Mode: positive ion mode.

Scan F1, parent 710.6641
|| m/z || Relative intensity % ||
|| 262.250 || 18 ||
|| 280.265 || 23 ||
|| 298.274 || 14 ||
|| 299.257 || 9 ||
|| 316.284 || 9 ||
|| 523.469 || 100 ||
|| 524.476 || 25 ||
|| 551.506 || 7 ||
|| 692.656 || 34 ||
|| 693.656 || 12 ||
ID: A weak lead: Cer 44:1;O4, C44H87NO5, [M+H]+. Eluted at 585 s.
Fragment ions: 298.274 C18H36NO2+; 299.257 C18H35O3+; 316.284 C18H38NO3+; 523.469 C33H63O4+; 551.506 C35H67O4+; 692.656 C44H86NO4+ (H2O lost)

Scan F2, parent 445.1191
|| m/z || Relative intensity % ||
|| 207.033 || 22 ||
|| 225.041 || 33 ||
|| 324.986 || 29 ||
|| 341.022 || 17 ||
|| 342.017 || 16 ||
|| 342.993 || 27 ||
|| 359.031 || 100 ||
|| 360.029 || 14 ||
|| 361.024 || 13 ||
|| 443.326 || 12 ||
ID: Likely siloxane background ion. Eluted at 576 s.

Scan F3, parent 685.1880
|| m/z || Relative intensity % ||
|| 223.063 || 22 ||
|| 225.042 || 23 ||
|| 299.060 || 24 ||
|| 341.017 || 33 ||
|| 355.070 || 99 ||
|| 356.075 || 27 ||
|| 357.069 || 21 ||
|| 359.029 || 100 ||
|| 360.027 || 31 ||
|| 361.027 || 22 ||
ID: Likely siloxane background ion. Eluted at 577 s.

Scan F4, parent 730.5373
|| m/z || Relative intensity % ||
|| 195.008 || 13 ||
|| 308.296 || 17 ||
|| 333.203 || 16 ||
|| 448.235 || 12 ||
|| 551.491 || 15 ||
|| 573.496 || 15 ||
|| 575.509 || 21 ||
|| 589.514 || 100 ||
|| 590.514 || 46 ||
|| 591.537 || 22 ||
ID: Ion formula C40H77NO8P+; adduct and structure open. Eluted at 593 s.

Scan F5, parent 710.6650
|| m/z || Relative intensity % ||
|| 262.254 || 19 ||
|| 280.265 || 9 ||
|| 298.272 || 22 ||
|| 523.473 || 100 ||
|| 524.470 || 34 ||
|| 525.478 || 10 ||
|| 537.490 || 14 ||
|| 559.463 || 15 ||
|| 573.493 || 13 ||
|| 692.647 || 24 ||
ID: Ion formula C44H88NO5+; adduct and structure open. Eluted at 572 s.

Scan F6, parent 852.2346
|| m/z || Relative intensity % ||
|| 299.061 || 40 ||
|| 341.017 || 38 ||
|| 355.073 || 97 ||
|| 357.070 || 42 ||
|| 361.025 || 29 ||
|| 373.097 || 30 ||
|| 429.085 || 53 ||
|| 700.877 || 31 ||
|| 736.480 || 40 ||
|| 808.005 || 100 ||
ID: Likely siloxane background ion. This scan alone may not settle the call. Eluted at 588 s.

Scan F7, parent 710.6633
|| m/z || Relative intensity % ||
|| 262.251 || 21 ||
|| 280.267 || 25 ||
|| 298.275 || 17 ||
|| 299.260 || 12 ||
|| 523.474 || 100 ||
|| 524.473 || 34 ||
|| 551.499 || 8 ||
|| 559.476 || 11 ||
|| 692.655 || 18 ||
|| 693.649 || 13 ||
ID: A weak lead: Cer 44:1;O4, C44H87NO5, [M+H]+. Eluted at 573 s.
Fragment ions: 299.260 C21H33N+•; 523.474 C33H63O4+; 692.655 C44H86NO4+ (H2O lost)

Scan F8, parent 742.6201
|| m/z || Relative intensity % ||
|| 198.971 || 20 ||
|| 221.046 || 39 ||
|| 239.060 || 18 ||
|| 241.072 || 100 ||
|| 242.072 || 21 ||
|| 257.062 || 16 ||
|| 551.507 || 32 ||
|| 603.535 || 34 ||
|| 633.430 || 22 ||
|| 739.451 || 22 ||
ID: Tentative composition C43H84NO8+. This scan alone may not settle the call. Eluted at 594 s.

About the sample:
Acquired on: maXis
Run type: blank
Method: C18 reversed phase, ESI, maXis Q-TOF
Study: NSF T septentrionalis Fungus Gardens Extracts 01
